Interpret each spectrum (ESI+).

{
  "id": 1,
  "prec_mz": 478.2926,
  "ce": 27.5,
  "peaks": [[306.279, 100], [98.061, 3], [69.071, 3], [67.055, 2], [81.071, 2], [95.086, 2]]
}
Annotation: Likely GP-NAE 18:2, CCCCCC=CCC=CCCCCCCCC(=O)NCCOP(=O)(O)OCC(O)CO or a close isomer (C23H44NO7P, [M+H]+). Likely class: Glycerophospholipids. (p = 0.74).
Peak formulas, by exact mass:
306.279 C20H36NO+
Chance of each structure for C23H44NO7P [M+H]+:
GP-NAE 18:2, CCCCCC=CCC=CCCCCCCCC(=O)NCCOP(=O)(O)OCC(O)CO: 0.74
none of these: 0.26

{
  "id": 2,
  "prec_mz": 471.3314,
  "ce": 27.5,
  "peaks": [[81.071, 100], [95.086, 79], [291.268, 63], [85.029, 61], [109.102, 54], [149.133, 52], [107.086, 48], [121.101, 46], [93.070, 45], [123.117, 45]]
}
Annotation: Mass differences fit C6H12O6 to 291.268. Fragments with one fitting formula: 149.133 C11H17+, 123.117 C9H15+, 121.101 C9H13+, 109.102 C8H13+, 107.086 C8H11+, 95.086 C7H11+, 93.070 C7H9+. No confident formula. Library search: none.

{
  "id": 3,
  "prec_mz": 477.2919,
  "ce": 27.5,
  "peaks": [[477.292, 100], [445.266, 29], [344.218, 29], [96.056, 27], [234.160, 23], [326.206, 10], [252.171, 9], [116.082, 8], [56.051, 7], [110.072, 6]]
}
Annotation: Mass differences fit CH4O to 445.266. Fragments with one fitting formula: 116.082 C4H10N3O+, 110.072 C5H8N3+, 96.056 C4H6N3+. Possible markers: 110.072 (histidine immonium). No confident formula. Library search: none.

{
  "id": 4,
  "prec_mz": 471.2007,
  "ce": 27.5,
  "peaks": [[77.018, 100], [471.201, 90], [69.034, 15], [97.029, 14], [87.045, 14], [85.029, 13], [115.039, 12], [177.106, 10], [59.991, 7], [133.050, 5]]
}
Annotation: Fragments with one fitting formula: 115.039 C5H7O3+, 97.029 C5H5O2+, 87.045 C4H7O2+, 85.029 C4H5O2+. No confident formula. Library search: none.

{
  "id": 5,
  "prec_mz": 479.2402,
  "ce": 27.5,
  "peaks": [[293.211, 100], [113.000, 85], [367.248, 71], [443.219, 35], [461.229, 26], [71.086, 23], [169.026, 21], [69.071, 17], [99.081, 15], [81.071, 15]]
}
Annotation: Mass differences fit 2 H2O to 443.219. Tentative formulas, best first: C22H40O9P+ (74% of fragment height); C27H36NaO6+ (80% of fragment height). Top candidate: [M+H]+ of C22H39O9P. Under C22H40O9P+: fragments: 443.219 C22H36O7P+, 367.248 C21H35O5+, 293.211 C18H29O3+, 169.026 C4H10O5P+, 113.000 CH6O4P+, 99.081 C6H11O+, 81.071 C6H9+, 71.086 C5H11+, 69.071 C5H9+. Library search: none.

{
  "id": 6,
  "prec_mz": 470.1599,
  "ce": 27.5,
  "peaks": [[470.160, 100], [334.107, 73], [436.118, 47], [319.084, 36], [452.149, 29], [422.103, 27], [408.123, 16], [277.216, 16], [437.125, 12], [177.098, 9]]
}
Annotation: Best ion formula, uncertain: C28H24NO6+. (p = 0.81).
Peak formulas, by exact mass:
470.160 C28H24NO6+ precursor
452.149 C28H22NO5+ (loss of H2O)
437.125 C27H19NO5+•
436.118 C27H18NO5+ (loss of CH6O)
422.103 C26H16NO5+ (loss of C2H8O)
408.123 C26H18NO4+ (loss of C2H6O2)
334.107 C20H16NO4+
319.084 C19H13NO4+•

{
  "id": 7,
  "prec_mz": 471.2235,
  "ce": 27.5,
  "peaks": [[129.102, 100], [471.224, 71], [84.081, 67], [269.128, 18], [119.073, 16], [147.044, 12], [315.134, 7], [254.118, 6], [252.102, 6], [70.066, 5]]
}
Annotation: C24H31N4O6+; most likely C24H30N4O6 as [M+H]+. No structure assigned. Likely class: Carboxylic acids and derivatives. (p = 0.82).
Peak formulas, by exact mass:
471.224 C24H31N4O6+ precursor
315.134 C17H19N2O4+
269.128 C16H17N2O2+
254.118 C16H16NO2+
252.102 C16H14NO2+
147.044 C9H7O2+
129.102 C6H13N2O+
119.073 C8H9N+•
84.081 C5H10N+
70.066 C4H8N+

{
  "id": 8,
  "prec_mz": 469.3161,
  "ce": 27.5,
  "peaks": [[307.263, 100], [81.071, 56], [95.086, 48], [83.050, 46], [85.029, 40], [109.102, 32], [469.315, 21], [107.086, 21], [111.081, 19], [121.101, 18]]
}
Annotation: C26H45O7+; most likely C26H44O7 as [M+H]+. No structure assigned. (p = 0.73).
Peak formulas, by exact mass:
469.315 C26H45O7+ precursor
307.263 C20H35O2+
121.101 C9H13+
111.081 C7H11O+
109.102 C8H13+
107.086 C8H11+
95.086 C7H11+
85.029 C4H5O2+
83.050 C5H7O+
81.071 C6H9+

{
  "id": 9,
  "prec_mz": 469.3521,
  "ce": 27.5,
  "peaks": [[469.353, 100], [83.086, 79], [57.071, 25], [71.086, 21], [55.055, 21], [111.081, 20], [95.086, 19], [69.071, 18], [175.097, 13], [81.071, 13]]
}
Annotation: Best ion formula, uncertain: C27H49O6+. (p = 0.88).
Peak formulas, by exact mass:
469.353 C27H49O6+ precursor
175.097 C8H15O4+
111.081 C7H11O+
95.086 C7H11+
83.086 C6H11+
81.071 C6H9+
71.086 C5H11+
69.071 C5H9+
57.071 C4H9+
55.055 C4H7+

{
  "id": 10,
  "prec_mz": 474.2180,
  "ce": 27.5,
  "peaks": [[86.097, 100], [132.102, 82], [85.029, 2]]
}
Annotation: Fragments with one fitting formula: 132.102 C6H14NO2+, 86.097 C5H12N+. Possible markers: 86.097 (leucine or isoleucine immonium). Tentative formulas, best first: C18H36NO13+ (94% of fragment height). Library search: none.

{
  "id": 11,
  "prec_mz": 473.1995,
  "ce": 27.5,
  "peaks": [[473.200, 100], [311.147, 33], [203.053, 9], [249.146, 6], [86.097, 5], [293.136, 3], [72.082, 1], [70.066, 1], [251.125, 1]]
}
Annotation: Mass differences fit C6H10O5 to 311.147. Fragments with one fitting formula: 86.097 C5H12N+. Possible markers: 86.097 (leucine or isoleucine immonium). No confident formula. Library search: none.

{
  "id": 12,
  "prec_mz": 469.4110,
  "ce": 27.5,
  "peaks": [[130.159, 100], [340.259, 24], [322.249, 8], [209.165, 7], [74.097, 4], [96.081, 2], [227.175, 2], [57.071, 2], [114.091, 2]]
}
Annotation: Tentative formulas, best first: C26H53N4O3+ (79% of fragment height). Top candidate: [M+H]+ of C26H52N4O3. Under C26H53N4O3+: peaks explained: 340.259 C18H34N3O3+, 209.165 C12H21N2O+, 130.159 C8H20N+. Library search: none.

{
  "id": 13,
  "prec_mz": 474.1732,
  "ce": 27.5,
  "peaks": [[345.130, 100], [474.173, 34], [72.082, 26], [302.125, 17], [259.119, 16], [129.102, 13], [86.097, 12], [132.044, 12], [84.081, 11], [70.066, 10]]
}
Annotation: Tentatively Folinic acid, Nc1nc(=O)c2c([nH]1)NCC(CNc1ccc(C(=O)NC(CCC(=O)O)C(=O)O)cc1)N2C=O (C20H23N7O7, [M+H]+). (p = 0.67).
Peak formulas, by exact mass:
474.173 C20H24N7O7+ precursor
345.130 C15H17N6O4+
132.044 C8H6NO+
129.102 C6H13N2O+
86.097 C5H12N+
84.081 C5H10N+
72.082 C4H10N+
70.066 C4H8N+
Chance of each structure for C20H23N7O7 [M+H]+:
Folinic acid, Nc1nc(=O)c2c([nH]1)NCC(CNc1ccc(C(=O)NC(CCC(=O)O)C(=O)O)cc1)N2C=O: 0.67
none of these: 0.33

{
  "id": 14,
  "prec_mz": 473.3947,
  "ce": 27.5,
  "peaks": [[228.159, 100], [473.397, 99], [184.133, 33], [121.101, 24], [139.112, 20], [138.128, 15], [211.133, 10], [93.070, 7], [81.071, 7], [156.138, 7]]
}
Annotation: Fragments with one fitting formula: 139.112 C9H15O+, 138.128 C9H16N+, 121.101 C9H13+, 93.070 C7H9+. Tentative formulas, best first: C26H53N2O5+ (76% of fragment height). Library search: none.

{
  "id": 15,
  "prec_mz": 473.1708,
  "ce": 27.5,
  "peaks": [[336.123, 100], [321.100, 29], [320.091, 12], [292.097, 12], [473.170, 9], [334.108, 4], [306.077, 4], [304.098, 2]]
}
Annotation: Best ion formula, uncertain: C27H25N2O6+. (p = 0.88).
Peak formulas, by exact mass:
473.170 C27H25N2O6+ precursor
336.123 C20H18NO4+
321.100 C19H15NO4+•
320.091 C19H14NO4+
292.097 C18H14NO3+

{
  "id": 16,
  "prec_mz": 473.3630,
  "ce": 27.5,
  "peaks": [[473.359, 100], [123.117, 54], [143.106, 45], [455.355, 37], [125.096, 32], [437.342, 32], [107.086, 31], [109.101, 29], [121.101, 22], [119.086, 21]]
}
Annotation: Mass differences fit 2 H2O to 437.342. Fragments with one fitting formula: 125.096 C8H13O+, 123.117 C9H15+, 121.101 C9H13+, 119.086 C9H11+, 109.101 C8H13+, 107.086 C8H11+. No confident formula. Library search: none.

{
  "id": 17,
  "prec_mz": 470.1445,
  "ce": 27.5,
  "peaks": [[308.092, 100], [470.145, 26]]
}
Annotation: Best ion formula, uncertain: C24H24NO9+. (p = 0.61).
Peak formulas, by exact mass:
470.145 C24H24NO9+ precursor
308.092 C18H14NO4+

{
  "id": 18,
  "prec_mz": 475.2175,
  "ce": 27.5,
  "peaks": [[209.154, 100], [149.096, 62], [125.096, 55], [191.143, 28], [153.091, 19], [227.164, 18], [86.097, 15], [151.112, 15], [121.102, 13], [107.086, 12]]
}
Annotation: Mass differences fit C12H20O10 to 151.112. Fragments with one fitting formula: 151.112 C10H15O+, 149.096 C10H13O+, 125.096 C8H13O+, 121.102 C9H13+, 107.086 C8H11+, 86.097 C5H12N+. Possible markers: 86.097 (leucine or isoleucine immonium). No confident formula. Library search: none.

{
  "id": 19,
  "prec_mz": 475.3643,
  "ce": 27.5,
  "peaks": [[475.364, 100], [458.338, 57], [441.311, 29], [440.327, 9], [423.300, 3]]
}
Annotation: Best ion formula, uncertain: C27H47N4O3+. (p = 0.57).
Peak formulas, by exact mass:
475.364 C27H47N4O3+ precursor
458.338 C27H44N3O3+ (loss of NH3)
440.327 C27H42N3O2+ (loss of H2O + NH3)

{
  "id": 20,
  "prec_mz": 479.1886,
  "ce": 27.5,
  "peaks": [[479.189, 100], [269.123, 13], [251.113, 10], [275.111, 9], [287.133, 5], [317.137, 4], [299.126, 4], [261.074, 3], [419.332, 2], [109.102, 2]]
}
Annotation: Best ion formula, uncertain: C22H32NaO10+. (p = 0.82).
Peak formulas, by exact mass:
479.189 C22H32NaO10+ precursor
317.137 C16H22NaO5+
299.126 C16H20NaO4+
287.133 C10H23O9+
275.111 C10H20NaO7+
269.123 C10H21O8+
261.074 C12H14NaO5+
251.113 C10H19O7+
109.102 C8H13+

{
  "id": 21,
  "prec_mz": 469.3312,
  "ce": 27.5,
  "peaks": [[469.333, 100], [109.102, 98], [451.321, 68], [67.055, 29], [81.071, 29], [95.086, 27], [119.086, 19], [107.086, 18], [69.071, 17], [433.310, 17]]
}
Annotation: C30H45O4+; most likely C30H44O4 as [M+H]+. No structure assigned. Likely class: Prenol lipids. (p = 0.78).
Peak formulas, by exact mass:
469.333 C30H45O4+ precursor
451.321 C30H43O3+ (loss of H2O)
433.310 C30H41O2+ (loss of 2 H2O)
119.086 C9H11+
109.102 C8H13+
107.086 C8H11+
95.086 C7H11+
81.071 C6H9+
69.071 C5H9+
67.055 C5H7+

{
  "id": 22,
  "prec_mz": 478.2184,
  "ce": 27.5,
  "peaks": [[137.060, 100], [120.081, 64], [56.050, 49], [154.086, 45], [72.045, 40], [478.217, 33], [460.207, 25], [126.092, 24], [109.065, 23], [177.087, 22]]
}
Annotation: Fragments with one fitting formula: 154.086 C8H12NO2+, 126.092 C7H12NO+, 120.081 C8H10N+, 109.065 C7H9O+. Possible markers: 120.081 (phenylalanine immonium). No confident formula. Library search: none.

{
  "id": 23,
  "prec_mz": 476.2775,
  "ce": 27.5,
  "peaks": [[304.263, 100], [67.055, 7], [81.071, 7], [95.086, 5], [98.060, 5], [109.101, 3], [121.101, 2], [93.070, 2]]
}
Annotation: Tentatively GP-NAE 18:3, CCC=CCC=CCC=CCCCCCCCC(=O)NCCOP(=O)(O)OCC(O)CO or a related isomer (C23H42NO7P, [M+H]+). Likely class: Glycerophospholipids. (p = 0.70).
Peak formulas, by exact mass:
304.263 C20H34NO+
98.060 C5H8NO+
95.086 C7H11+
81.071 C6H9+
67.055 C5H7+
Chance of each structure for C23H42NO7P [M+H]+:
GP-NAE 18:3, CCC=CCC=CCC=CCCCCCCCC(=O)NCCOP(=O)(O)OCC(O)CO: 0.70
none of these: 0.30

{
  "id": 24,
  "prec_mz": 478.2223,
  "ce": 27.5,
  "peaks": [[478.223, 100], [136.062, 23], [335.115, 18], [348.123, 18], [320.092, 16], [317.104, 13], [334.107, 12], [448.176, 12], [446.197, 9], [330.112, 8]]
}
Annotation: C28H32NO6+; most likely C28H32NO6 as [M]+. No structure assigned. Likely class: Protoberberine alkaloids and derivatives. (p = 0.89).
Peak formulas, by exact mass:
478.223 C28H32NO6+ precursor
448.176 C26H26NO6+ (loss of C2H6)
446.197 C27H28NO5+ (loss of CH4O)
348.123 C21H18NO4+
335.115 C20H17NO4+•
334.107 C20H16NO4+
330.112 C21H16NO3+
320.092 C19H14NO4+
317.104 C20H15NO3+•
Chance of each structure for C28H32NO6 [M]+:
COC(=O)CCCCCCc1c2[n+](cc3c(OC)c(OC)ccc13)CCc1cc3c(cc1-2)OCO3 (in silico): 0.10
none of these: 0.90

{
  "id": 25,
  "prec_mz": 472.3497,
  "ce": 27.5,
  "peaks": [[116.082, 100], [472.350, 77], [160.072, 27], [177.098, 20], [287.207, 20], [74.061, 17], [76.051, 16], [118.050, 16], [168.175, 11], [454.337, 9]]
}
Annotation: Tentative formulas, best first: C23H46N5O5+ (70% of fragment height). Top candidate: [M+H]+ of C23H45N5O5. Under C23H46N5O5+: fragment formulas: 287.207 C13H27N4O3+, 177.098 C5H13N4O3+, 168.175 C11H22N+, 160.072 C5H10N3O3+, 118.050 C4H8NO3+, 116.082 C4H10N3O+, 74.061 C3H8NO+. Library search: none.

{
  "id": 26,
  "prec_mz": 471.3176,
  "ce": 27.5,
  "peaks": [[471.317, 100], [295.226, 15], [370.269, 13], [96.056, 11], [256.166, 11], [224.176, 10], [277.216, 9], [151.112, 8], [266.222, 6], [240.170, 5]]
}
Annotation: Best ion formula, uncertain: C23H43N4O6+. (p = 0.60).
Peak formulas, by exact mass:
471.317 C23H43N4O6+ precursor
277.216 C18H29O2+
256.166 C12H22N3O3+
224.176 C12H22N3O+
151.112 C10H15O+
96.056 C4H6N3+

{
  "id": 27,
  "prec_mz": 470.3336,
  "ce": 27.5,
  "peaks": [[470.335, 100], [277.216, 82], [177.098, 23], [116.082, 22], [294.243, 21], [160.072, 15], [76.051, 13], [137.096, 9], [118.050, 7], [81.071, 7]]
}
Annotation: Tentative formulas, best first: C23H44N5O5+ (85% of fragment height). Top candidate: [M+H]+ of C23H43N5O5. Under C23H44N5O5+: main product ions: 294.243 C18H32NO2+, 277.216 C18H29O2+, 177.098 C5H13N4O3+, 160.072 C5H10N3O3+, 137.096 C9H13O+, 118.050 C4H8NO3+, 116.082 C4H10N3O+, 81.071 C6H9+. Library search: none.

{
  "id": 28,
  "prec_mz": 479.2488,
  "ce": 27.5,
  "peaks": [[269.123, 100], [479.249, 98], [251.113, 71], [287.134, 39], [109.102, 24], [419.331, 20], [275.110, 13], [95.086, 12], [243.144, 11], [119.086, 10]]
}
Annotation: Fragments with one fitting formula: 119.086 C9H11+, 109.102 C8H13+, 95.086 C7H11+. No confident formula. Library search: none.

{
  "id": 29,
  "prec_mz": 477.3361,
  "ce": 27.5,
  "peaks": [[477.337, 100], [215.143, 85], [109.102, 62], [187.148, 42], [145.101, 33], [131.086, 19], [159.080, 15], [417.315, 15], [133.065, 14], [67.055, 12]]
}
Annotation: Best ion formula, uncertain: C32H45O3+. (p = 0.77).
Peak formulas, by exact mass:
477.337 C32H45O3+ precursor
417.315 C30H41O+ (loss of C2H4O2)
215.143 C15H19O+
187.148 C14H19+
159.080 C11H11O+
145.101 C11H13+
133.065 C9H9O+
131.086 C10H11+
109.102 C8H13+
67.055 C5H7+

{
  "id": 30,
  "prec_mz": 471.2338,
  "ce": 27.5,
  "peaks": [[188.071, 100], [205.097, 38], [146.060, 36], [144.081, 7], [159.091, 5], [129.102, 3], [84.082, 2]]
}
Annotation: Tentative formulas, best first: C22H35N2O9+ (100% of fragment height). Under C22H35N2O9+: fragment formulas: 205.097 C11H13N2O2+, 188.071 C11H10NO2+, 159.091 C10H11N2+, 146.060 C9H8NO+, 144.081 C10H10N+. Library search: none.

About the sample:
Species named by the depositors: Astragalus membranaceus
Acquired on: Q Exactive
Dataset: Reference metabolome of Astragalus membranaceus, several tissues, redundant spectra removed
